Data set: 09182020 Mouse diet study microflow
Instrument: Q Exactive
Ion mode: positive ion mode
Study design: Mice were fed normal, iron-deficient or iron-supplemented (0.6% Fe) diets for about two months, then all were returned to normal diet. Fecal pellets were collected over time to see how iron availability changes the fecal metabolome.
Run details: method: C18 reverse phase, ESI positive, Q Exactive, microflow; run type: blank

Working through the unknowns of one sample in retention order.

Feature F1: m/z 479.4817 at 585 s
# abundant (over 30%)
81.0705 [C6H9+]	83.0862 [C6H11+]	95.0861 [C7H11+]	97.1017 [C7H13+]	109.1016 [C8H13+]	111.1173 [C8H15+]	123.1172	137.1326 [C10H17+]	151.1483 [C11H19+]	479.4819 [C32H63O2+ precursor]
Call: Tentatively the lipid FA 32:1 (C32H62O2, [M+H]+).

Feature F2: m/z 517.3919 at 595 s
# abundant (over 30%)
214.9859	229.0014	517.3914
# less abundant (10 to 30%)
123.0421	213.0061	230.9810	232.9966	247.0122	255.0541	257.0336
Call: Unknown.

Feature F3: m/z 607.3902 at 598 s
# abundant (over 30%)
327.0779 [C18H16O4P+]	397.1567 [C23H26O4P+]	467.2351 [C28H36O4P+ (loss of C10H20)]	537.3135 [C33H46O4P+ (loss of C5H10)]
# less abundant (10 to 30%)
109.1019 [C8H13+]	439.2040 [C26H32O4P+ (loss of C12H24)]	495.2663 [C30H40O4P+ (loss of C8H16)]	551.3295 [C34H48O4P+ (loss of C4H8)]	607.3962 [C38H56O4P+ precursor]
# low abundance (up to 10%)
123.1171
Call: C38H56O4P+; most likely C38H55O4P as [M+H]+. No structure assigned.
Possible structures for C38H55O4P [M+H]+ (probability): CCC(C)(C)c1ccc(OP(=O)(Oc2ccccc2)Oc2ccc(C(C)(C)CC)cc2C(C)(C)CC)c(C(C)(C)CC)c1 (in silico) 0.10; CCC(C)(C)c1ccc(OP(=O)(Oc2ccc(C(C)(C)CC)cc2)Oc2ccc(C(C)(C)CC)cc2C(C)(C)CC)cc1 (in silico) 0.06; something else 0.84

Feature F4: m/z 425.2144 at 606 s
# abundant (over 30%)
123.0419	237.1106 [C11H18NaO4+ (loss of C9H16O4)]	295.1522 [C14H24NaO5+ (loss of C6H10O3)]	425.2159 [C20H34NaO8+ precursor]
# less abundant (10 to 30%)
97.0653 [C6H9O+]	123.0808	137.0576 [C6H10NaO2+]	179.0683 [C8H12NaO3+]	181.0840 [C8H14NaO3+]	193.0836 [C9H14NaO3+]
Call: C20H34NaO8+; most likely C20H34O8 as [M+Na]+. No structure assigned.

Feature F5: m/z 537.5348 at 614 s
# abundant (over 30%)
281.2952 [C18H37N2+]	282.2793 [C18H36NO+]
# less abundant (10 to 30%)
299.3058 [C18H39N2O+]
# low abundance (up to 10%)
537.5355 [C34H69N2O2+ precursor]
Call: [M+H]+ of C34H68N2O2; probably N-[2-(hexadecanoylamino)ethyl]hexadecanamide, CCCCCCCCCCCCCCCC(=O)NCCNC(=O)CCCCCCCCCCCCCCC or a near isomer. Class: Fatty Acyls.
Possible structures for C34H68N2O2 [M+H]+ (probability): N-[2-(hexadecanoylamino)ethyl]hexadecanamide, CCCCCCCCCCCCCCCC(=O)NCCNC(=O)CCCCCCCCCCCCCCC 0.73; 2-hexyl-N-[2-(2-hexyldecanoylamino)ethyl]decanamide, CCCCCCCCC(CCCCCC)C(=O)NCCNC(=O)C(CCCCCC)CCCCCCCC 0.04; something else 0.23

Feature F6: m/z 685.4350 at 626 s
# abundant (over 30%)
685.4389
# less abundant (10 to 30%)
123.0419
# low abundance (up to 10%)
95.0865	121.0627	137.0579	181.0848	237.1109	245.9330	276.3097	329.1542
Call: Composition C42H63NaO4P+; not identified further. This ion alone may not settle the call.

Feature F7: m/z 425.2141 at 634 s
# abundant (over 30%)
123.0419	137.0575 [C6H10NaO2+]	237.1103 [C11H18NaO4+ (loss of C9H16O4)]	295.1511	425.2146 [C20H34NaO8+ precursor]
# less abundant (10 to 30%)
123.0808	179.0681 [C8H12NaO3+]	181.0836 [C8H14NaO3+]	195.0996 [C9H16NaO3+]	223.0940 [C10H16NaO4+]
Call: C20H34NaO8+; most likely C20H34O8 as [M+Na]+. No structure assigned.

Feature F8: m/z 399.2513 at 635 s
# abundant (over 30%)
123.0419	199.0732 [C6H16O5P+]	299.1624 [C12H28O6P+ (loss of C6H12O)]
# less abundant (10 to 30%)
83.0862 [C6H11+]	98.9846 [H4O4P+]	101.0967 [C6H13O+]	137.0575	143.0107 [C2H8O5P+]
# low abundance (up to 10%)
183.0628	267.1204
Call: Tentatively Tri(butoxyethyl)phosphate, CCCCOCCOP(=O)(OCCOCCCC)OCCOCCCC (C18H39O7P, [M+H]+). Class: Organic phosphoric acids and derivatives.
Possible structures for C18H39O7P [M+H]+ (probability): Tri(butoxyethyl)phosphate, CCCCOCCOP(=O)(OCCOCCCC)OCCOCCCC 0.69; tris[1-(2-methylpropoxy)ethyl] phosphate, CC(C)COC(C)OP(=O)(OC(C)OCC(C)C)OC(C)OCC(C)C 0.12; something else 0.19

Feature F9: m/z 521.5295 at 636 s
# abundant (over 30%)
81.0705 [C6H9+]	83.0860 [C6H11+]	95.0861 [C7H11+]	97.1017 [C7H13+]	109.1016 [C8H13+]	111.1173 [C8H15+]	123.1172	151.1485 [C11H19+]	480.5137
# less abundant (10 to 30%)
137.1327 [C10H17+]
Call: Best ion formula, uncertain: C35H69O2+.

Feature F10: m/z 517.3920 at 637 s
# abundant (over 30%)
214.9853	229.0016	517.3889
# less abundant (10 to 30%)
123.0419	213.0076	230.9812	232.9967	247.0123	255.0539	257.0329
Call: No confident match or formula.

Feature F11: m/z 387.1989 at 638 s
# abundant (over 30%)
255.1201 [C11H20NaO5+ (loss of C6H12O3)]	387.1994 [C17H32NaO8+ precursor]
# less abundant (10 to 30%)
123.0420	123.0809	183.0627 [C7H12NaO4+]	197.0787 [C8H14NaO4+ (loss of C9H18O4)]
# low abundance (up to 10%)
97.0653 [C6H9O+]	137.0575 [C6H10NaO2+]	181.0840 [C8H14NaO3+]	195.0997 [C9H16NaO3+ (loss of C8H16O5)]
Call: C17H32NaO8+; most likely C17H32O8 as [M+Na]+. No structure assigned.

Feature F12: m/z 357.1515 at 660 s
# abundant (over 30%)
123.0419	137.0575 [C6H10NaO2+]	197.0786 [C8H14NaO4+ (loss of C7H12O4)]	209.0785 [C9H14NaO4+ (loss of C6H12O4)]	283.1152 [C12H20NaO6+ (loss of C3H6O2)]	357.1516 [C15H26NaO8+ precursor]
# less abundant (10 to 30%)
223.0936	251.0891 [C11H16NaO5+ (loss of C4H10O3)]	265.1036
# low abundance (up to 10%)
181.0836 [C8H14NaO3+ (loss of C7H12O5)]
Call: C15H26NaO8+; most likely C15H26O8 as [M+Na]+. No structure assigned.
